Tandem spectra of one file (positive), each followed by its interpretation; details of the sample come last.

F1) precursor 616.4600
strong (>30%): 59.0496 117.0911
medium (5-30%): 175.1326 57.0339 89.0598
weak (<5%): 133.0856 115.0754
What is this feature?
[M+NH4]+ of C30H62O11, probably PPG (10), CC(O)COC(C)COC(C)COC(C)COC(C)COC(C)COC(C)COC(C)COC(C)COC(C)CO. Likely class: Organooxygen compounds. (p = 0.81). Observed at 318 s.
Ranked candidates for C30H62O11 [M+NH4]+: PPG (10), CC(O)COC(C)COC(C)COC(C)COC(C)COC(C)COC(C)COC(C)COC(C)COC(C)CO 0.81; CC(O)COC(C)COC(C)COC(C)COC(C)COCC(C)OCC(C)OCC(C)OCC(C)OCC(C)O 0.06; something else 0.13
Peak assignments: m/z 57.0339 C3H5O+; m/z 59.0496 C3H7O+; m/z 89.0598 C4H9O2+ (piece *COC(C)CO); m/z 117.0911 C6H13O2+; m/z 175.1326 C9H19O3+

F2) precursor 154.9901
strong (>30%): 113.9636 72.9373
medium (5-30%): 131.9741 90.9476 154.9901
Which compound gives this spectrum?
Likely inorganic or metal-containing ion. (p = 0.80). Observed at 316 s.

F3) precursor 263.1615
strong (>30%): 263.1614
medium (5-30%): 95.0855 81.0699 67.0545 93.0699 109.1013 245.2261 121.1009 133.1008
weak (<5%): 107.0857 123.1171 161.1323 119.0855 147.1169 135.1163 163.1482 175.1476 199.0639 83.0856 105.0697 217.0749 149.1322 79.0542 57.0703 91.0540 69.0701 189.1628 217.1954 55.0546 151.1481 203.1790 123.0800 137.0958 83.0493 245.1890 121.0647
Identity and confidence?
Ion formula probably C14H24NaO3+. (p = 0.72). Observed at 318 s.
Peak assignments: m/z 55.0546 C4H7+; m/z 57.0703 C4H9+; m/z 67.0545 C5H7+; m/z 69.0701 C5H9+; m/z 79.0542 C6H7+; m/z 81.0699 C6H9+; m/z 83.0493 C5H7O+; m/z 83.0856 C6H11+; m/z 91.0540 C7H7+; m/z 93.0699 C7H9+; m/z 95.0855 C7H11+; m/z 105.0697 C8H9+; m/z 107.0857 C8H11+; m/z 109.1013 C8H13+; m/z 119.0855 C9H11+; m/z 121.0647 C8H9O+; m/z 121.1009 C9H13+; m/z 123.0800 C8H11O+; m/z 123.1171 C9H15+; m/z 133.1008 C10H13+; m/z 135.1163 C10H15+; m/z 137.0958 C9H13O+; m/z 147.1169 C11H15+; m/z 149.1322 C11H17+; m/z 151.1481 C11H19+; m/z 161.1323 C12H17+; m/z 163.1482 C12H19+; m/z 175.1476 C13H19+ (loss of CH5NaO3); m/z 263.1614 precursor

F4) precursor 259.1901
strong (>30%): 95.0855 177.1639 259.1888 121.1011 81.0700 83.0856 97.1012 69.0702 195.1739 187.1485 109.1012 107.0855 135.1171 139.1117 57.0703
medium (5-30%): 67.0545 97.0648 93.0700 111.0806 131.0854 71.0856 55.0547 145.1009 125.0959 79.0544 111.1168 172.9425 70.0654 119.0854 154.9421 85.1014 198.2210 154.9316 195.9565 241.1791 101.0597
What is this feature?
Neutral losses: CH2O2 + H2O to 195.1739. Small ions: 139.1117 C9H15O+, 125.0959 C8H13O+, 111.1168 C8H15+, 111.0806 C7H11O+, 109.1012 C8H13+, 101.0597 C5H9O2+, 97.1012 C7H13+, 97.0648 C6H9O+, 95.0855 C7H11+, 85.1014 C6H13+, 83.0856 C6H11+, 81.0700 C6H9+, 71.0856 C5H11+, 70.0654 C4H8N+, 69.0702 C5H9+, 67.0545 C5H7+, 57.0703 C4H9+, 55.0547 C4H7+. No formula scored well. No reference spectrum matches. Observed at 316 s.

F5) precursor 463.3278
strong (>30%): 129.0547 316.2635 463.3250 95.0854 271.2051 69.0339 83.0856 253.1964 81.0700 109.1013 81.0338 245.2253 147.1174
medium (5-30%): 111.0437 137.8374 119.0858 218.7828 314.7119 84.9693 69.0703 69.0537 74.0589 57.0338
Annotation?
Ion formula probably C24H47O8+. A better scan would help confirm this. (p = 0.86). Observed at 317 s.
Ranked candidates for C24H46O8 [M+H]+: CCCCCCCCC1OC1CCCCCCCC(=O)OCC(O)C(O)C(O)C(O)CO 0.07; CCCCCCCCC(O)C(O)CCCCCCCC(=O)OCC(O)C1OCC(O)C1O (in silico) 0.06; something else 0.87
Peak assignments: m/z 57.0338 C3H5O+; m/z 69.0339 C4H5O+; m/z 69.0703 C5H9+; m/z 81.0338 C5H5O+; m/z 81.0700 C6H9+; m/z 83.0856 C6H11+; m/z 95.0854 C7H11+; m/z 109.1013 C8H13+; m/z 111.0437 C6H7O2+; m/z 119.0858 C9H11+; m/z 129.0547 C6H9O3+; m/z 147.1174 C11H15+; m/z 463.3250 precursor

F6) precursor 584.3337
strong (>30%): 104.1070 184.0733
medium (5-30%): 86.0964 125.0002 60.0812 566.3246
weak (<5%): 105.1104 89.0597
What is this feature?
A weak lead: LPC 22:6;O, C30H50NO8P, [M+H]+. (p = 0.59). Observed at 314 s.
Peak assignments: m/z 60.0812 C3H10N+; m/z 86.0964 C5H12N+; m/z 104.1070 C5H14NO+; m/z 125.0002 C2H6O4P+; m/z 184.0733 C5H15NO4P+; m/z 566.3246 C30H49NO7P+ (loss of H2O)

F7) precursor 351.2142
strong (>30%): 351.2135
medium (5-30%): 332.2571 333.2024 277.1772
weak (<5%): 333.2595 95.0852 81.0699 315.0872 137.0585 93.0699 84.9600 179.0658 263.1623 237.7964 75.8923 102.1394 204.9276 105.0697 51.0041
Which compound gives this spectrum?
Ion C18H32NaO5+, likely [M+Na]+ of C18H32O5; structure open. A better scan would help confirm this. (p = 0.86). Observed at 322 s.
Peak assignments: m/z 81.0699 C6H9+; m/z 93.0699 C7H9+; m/z 95.0852 C7H11+; m/z 105.0697 C8H9+; m/z 263.1623 C14H24NaO3+ (loss of C4H8O2); m/z 277.1772 C15H26NaO3+ (loss of C3H6O2); m/z 333.2024 C18H30NaO4+ (loss of H2O); m/z 351.2135 precursor

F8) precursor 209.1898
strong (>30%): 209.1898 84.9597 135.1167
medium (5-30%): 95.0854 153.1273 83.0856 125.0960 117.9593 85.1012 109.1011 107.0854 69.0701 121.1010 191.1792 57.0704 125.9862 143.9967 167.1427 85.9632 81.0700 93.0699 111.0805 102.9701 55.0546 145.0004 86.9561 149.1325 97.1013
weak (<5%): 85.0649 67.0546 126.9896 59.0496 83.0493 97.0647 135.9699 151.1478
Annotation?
Composition C14H25O+; not identified further. (p = 0.97). Observed at 319 s.
Ranked candidates for C14H26O2 [M+H-H2O]+: 2,4,7,9-Tetramethyl-5-decyne-4,7-diol, CC(C)CC(C)(O)C#CC(C)(O)CC(C)C 0.30; something else 0.70
Peak assignments: m/z 55.0546 C4H7+; m/z 57.0704 C4H9+; m/z 59.0496 C3H7O+; m/z 67.0546 C5H7+; m/z 69.0701 C5H9+; m/z 81.0700 C6H9+; m/z 83.0493 C5H7O+; m/z 83.0856 C6H11+; m/z 85.0649 C5H9O+; m/z 85.1012 C6H13+; m/z 93.0699 C7H9+; m/z 95.0854 C7H11+; m/z 97.0647 C6H9O+; m/z 97.1013 C7H13+; m/z 107.0854 C8H11+; m/z 109.1011 C8H13+; m/z 111.0805 C7H11O+ (loss of C7H14); m/z 121.1010 C9H13+ (loss of C5H12O); m/z 125.0960 C8H13O+ (loss of C6H12); m/z 135.1167 C10H15+ (loss of C4H10O); m/z 149.1325 C11H17+ (loss of C3H8O); m/z 151.1478 C11H19+ (loss of C3H6O); m/z 153.1273 C10H17O+ (loss of C4H8); m/z 167.1427 C11H19O+ (loss of C3H6); m/z 191.1792 C14H23+ (loss of H2O); m/z 209.1898 precursor

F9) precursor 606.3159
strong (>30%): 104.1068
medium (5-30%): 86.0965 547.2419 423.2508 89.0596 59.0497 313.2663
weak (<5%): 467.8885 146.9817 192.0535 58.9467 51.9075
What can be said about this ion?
A weak lead: LPC 22:6;O, C30H50NO8P, [M+Na]+. (p = 0.58). Observed at 315 s.
Peak assignments: m/z 59.0497 C3H7O+; m/z 86.0965 C5H12N+; m/z 104.1068 C5H14NO+; m/z 146.9817 C2H5NaO4P+; m/z 547.2419 C27H41NaO8P+ (loss of C3H9N)

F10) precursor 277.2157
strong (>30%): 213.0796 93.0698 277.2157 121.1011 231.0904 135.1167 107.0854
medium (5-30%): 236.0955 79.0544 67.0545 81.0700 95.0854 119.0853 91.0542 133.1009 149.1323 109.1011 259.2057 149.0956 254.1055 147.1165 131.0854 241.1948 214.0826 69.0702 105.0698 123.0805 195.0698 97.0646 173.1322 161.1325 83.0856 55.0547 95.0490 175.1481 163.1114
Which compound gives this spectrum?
Composition C18H29O2+; not identified further. (p = 1.00). Observed at 316 s.
Peak assignments: m/z 55.0547 C4H7+; m/z 67.0545 C5H7+; m/z 69.0702 C5H9+; m/z 79.0544 C6H7+; m/z 81.0700 C6H9+; m/z 83.0856 C6H11+; m/z 91.0542 C7H7+; m/z 93.0698 C7H9+; m/z 95.0490 C6H7O+; m/z 95.0854 C7H11+; m/z 97.0646 C6H9O+; m/z 105.0698 C8H9+; m/z 107.0854 C8H11+; m/z 109.1011 C8H13+; m/z 119.0853 C9H11+; m/z 121.1011 C9H13+; m/z 123.0805 C8H11O+; m/z 131.0854 C10H11+; m/z 133.1009 C10H13+; m/z 135.1167 C10H15+; m/z 147.1165 C11H15+; m/z 149.0956 C10H13O+; m/z 149.1323 C11H17+; m/z 161.1325 C12H17+; m/z 163.1114 C11H15O+; m/z 173.1322 C13H17+; m/z 175.1481 C13H19+; m/z 241.1948 C18H25+ (loss of 2 H2O); m/z 259.2057 C18H27O+ (loss of H2O); m/z 277.2157 precursor

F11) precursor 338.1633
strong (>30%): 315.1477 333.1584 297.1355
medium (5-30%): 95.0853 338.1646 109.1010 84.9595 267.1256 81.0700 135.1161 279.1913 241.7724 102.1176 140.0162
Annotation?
Ion formula probably C14H28NO6S+. The call may need more than this one scan. Observed at 316 s.

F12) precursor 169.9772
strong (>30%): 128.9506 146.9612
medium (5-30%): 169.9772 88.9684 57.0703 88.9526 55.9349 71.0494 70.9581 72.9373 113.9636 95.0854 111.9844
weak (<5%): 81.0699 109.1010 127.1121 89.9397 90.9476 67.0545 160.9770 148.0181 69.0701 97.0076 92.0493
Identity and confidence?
Likely inorganic or metal-containing ion. (p = 0.80). Observed at 319 s.

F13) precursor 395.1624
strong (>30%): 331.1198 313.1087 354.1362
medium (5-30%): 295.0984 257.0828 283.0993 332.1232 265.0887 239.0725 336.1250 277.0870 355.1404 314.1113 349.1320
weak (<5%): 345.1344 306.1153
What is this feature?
Candidate ion formulas, none certain: C21H24N4O2P+, score 0.09. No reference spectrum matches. Observed at 316 s.

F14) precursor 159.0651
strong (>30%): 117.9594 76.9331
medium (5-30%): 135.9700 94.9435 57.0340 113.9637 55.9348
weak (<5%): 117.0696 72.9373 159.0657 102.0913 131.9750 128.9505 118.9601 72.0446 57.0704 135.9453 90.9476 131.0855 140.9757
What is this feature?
Ion formula probably C7H11O4+. A better scan would help confirm this. Some main peaks are unassigned, so the spectrum may be mixed. Observed at 318 s.

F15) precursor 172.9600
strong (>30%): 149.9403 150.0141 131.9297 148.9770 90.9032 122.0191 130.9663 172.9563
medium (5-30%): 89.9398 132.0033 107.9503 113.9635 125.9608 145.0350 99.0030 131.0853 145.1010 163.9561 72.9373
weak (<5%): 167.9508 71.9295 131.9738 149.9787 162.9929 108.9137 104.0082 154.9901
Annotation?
Likely inorganic or metal-containing ion. (p = 0.80). Observed at 320 s.

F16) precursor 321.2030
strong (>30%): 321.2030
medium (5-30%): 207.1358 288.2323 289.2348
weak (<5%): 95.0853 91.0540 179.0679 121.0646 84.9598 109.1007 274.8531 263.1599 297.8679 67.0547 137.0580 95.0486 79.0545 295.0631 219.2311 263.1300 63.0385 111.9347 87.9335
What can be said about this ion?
Ion formula probably C17H30NaO4+. This ion alone may not settle the call. Observed at 318 s.

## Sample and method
Organism: Mus musculus
MS platform: Q Exactive
Treatment: sleep deprivation
Method: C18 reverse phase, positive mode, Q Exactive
Extract: methanol-water (4:1)
Material: serum
Strain: C57BL/6N
Data set: ONR Primary - plasma
Tags: sleep, GNPS, plasma, metabolomics
Repository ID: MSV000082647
